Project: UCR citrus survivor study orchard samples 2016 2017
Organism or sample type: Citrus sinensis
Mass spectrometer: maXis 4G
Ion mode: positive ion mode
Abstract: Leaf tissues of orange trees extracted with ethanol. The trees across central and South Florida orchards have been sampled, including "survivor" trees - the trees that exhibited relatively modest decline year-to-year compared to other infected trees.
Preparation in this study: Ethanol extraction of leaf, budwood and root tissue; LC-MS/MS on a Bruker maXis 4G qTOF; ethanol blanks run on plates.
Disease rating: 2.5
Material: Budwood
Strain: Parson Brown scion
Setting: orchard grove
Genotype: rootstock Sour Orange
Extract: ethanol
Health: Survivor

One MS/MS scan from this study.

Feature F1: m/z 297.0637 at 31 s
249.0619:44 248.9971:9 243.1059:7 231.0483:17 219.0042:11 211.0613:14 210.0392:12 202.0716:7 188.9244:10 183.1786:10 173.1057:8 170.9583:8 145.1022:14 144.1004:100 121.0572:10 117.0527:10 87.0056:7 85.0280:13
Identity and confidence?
Neutral losses: CH4S to 249.0619. By mass alone: 117.0527 C5H9O3+, 87.0056 C3H3O3+, 85.0280 C4H5O2+.
